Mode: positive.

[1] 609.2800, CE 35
174.1968 -> 3
195.0570 -> 15 "C12H7N2O+"
224.1486 -> 2
236.0970 -> 8
348.2164 -> 2
365.2699 -> 13
366.3721 -> 2
368.1538 -> 14
395.2315 -> 5
396.4018 -> 16
397.2736 -> 88
413.3831 -> 2
434.2607 -> 2
436.2534 -> 13
448.1704 -> 100
577.2299 -> 26
591.2945 -> 3
592.2313 -> 3
Identity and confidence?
Tentatively Reserpine, COC(=O)C1C2CC3c4[nH]c5cc(OC)ccc5c4CCN3CC2CC(OC(=O)c2cc(OC)c(OC)c(OC)c2)C1OC (C33H40N2O9, [M+H]+). A better scan would help confirm this. RT 3341 s.
Candidates for C33H40N2O9 [M+H]+, with the chance of each: Reserpine, COC(=O)C1C2CC3c4[nH]c5cc(OC)ccc5c4CCN3CC2CC(OC(=O)c2cc(OC)c(OC)c(OC)c2)C1OC, p=0.50 | Methoserpidine, COC(=O)C1C2CC3c4[nH]c5ccc(OC)cc5c4CCN3CC2CC(OC(=O)c2cc(OC)c(OC)c(OC)c2)C1OC, p=0.09 | something else, p=0.41

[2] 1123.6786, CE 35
843.4650 -> 26
844.4917 -> 11
845.4249 -> 3
863.5054 -> 3
948.6569 -> 2
994.6538 -> 8
995.5652 -> 4
1037.5854 -> 4 "C56H82N6NaO11+ loss of C4H10N2"
1038.6677 -> 3
1065.6702 -> 100
1066.6343 -> 59
1067.5822 -> 6
1095.7156 -> 3
1096.6982 -> 2
1105.6033 -> 23
1106.6711 -> 14
What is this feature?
Tentatively Aureobasidin A, CCC(C)C1NC(=O)C2CCCN2C(=O)C(Cc2ccccc2)N(C)C(=O)C(Cc2ccccc2)NC(=O)C(C(C)C)N(C)C(=O)C(C(C)CC)OC(=O)C(C(C)(C)O)N(C)C(=O)C(CC(C)C)NC(=O)C(C(C)C)N(C)C1=O or a related isomer (C60H92N8O11, [M+Na]+). A better scan would help confirm this. RT 3342 s.
Candidates for C60H92N8O11 [M+Na]+, with the chance of each: Aureobasidin A, CCC(C)C1NC(=O)C2CCCN2C(=O)C(Cc2ccccc2)N(C)C(=O)C(Cc2ccccc2)NC(=O)C(C(C)C)N(C)C(=O)C(C(C)CC)OC(=O)C(C(C)(C)O)N(C)C(=O)C(CC(C)C)NC(=O)C(C(C)C)N(C)C1=O, p=0.14 | something else, p=0.86

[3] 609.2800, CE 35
174.1928 -> 2
195.1008 -> 16 "C11H15O3+"
224.1314 -> 3
236.2746 -> 8
348.2305 -> 2
365.2364 -> 12
368.2001 -> 12 "C26H26NO+"
380.2878 -> 2
395.2695 -> 6
396.4383 -> 19
397.3273 -> 91
413.3351 -> 2
434.3071 -> 3
436.1512 -> 13
448.2253 -> 100 "C31H30NO2+ loss of C2H11NO7"
577.2807 -> 25
591.4261 -> 3
592.3337 -> 3
What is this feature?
Tentatively Reserpine, COC(=O)C1C2CC3c4[nH]c5cc(OC)ccc5c4CCN3CC2CC(OC(=O)c2cc(OC)c(OC)c(OC)c2)C1OC (C33H40N2O9, [M+H]+). A better scan would help confirm this. RT 3342 s.
Candidates for C33H40N2O9 [M+H]+, with the chance of each: Reserpine, COC(=O)C1C2CC3c4[nH]c5cc(OC)ccc5c4CCN3CC2CC(OC(=O)c2cc(OC)c(OC)c(OC)c2)C1OC, p=0.57 | Methoserpidine, COC(=O)C1C2CC3c4[nH]c5ccc(OC)cc5c4CCN3CC2CC(OC(=O)c2cc(OC)c(OC)c(OC)c2)C1OC, p=0.10 | something else, p=0.33

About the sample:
Organism listed for the study: Cucurbita maxima
Instrument: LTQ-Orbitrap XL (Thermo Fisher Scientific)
Sample: organism: Cucurbita maxima; tissue: fruit; isolate: KDRI2022_SE67_CM0001
Title: LC-MS analysis of boiled squash
Accession: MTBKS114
